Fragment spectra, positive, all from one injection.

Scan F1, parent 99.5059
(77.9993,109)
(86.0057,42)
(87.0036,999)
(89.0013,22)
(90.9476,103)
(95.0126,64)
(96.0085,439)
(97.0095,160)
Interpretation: Unassigned. tR 15.0 min.

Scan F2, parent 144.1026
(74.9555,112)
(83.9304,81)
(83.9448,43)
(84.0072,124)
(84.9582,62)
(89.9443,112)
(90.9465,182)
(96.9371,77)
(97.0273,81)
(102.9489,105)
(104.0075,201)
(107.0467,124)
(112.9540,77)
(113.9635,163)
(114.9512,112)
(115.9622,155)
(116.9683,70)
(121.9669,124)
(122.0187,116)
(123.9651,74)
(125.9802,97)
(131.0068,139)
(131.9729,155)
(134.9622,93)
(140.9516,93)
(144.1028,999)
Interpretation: Ion formula probably C7H14NO2+. This scan alone may not settle the call. Some main peaks are unassigned, so the spectrum may be mixed. tR 15.0 min.

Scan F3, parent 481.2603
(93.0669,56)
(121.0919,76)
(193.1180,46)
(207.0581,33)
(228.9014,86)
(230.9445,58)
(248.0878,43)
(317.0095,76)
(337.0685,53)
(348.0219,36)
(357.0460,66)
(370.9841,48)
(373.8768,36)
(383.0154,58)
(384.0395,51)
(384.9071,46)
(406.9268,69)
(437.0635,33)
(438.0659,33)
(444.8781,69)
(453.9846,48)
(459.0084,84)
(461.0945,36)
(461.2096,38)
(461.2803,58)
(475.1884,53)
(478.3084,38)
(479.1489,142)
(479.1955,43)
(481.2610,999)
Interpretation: Ion formula probably C20H42NaO11+. This ion alone may not settle the call. tR 2.1 min.

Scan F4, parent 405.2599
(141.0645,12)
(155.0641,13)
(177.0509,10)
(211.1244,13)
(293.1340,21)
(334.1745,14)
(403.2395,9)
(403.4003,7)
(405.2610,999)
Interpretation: The ion is C22H38NaO5+. This ion alone may not settle the call. tR 10.9 min.

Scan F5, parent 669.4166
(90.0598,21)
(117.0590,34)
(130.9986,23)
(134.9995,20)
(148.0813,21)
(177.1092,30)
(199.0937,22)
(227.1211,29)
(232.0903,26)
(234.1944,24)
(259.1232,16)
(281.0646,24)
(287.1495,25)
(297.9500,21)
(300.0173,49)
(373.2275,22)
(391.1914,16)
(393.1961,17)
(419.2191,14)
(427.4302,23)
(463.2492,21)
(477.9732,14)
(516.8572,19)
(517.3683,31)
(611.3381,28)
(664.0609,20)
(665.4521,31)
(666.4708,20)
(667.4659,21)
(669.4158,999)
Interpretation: Ion formula probably C34H62NaO11+. This ion alone may not settle the call. tR 7.4 min.

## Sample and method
Source: Citrus sinensis
Acquired on: maXis 4G
Extract: ethanol (100%)
Material: leaf
Title: UCR citrus Bridal Sachet 3D leaf mapping
Keywords: citrus, orange, HLB, greening, leaf
Accession: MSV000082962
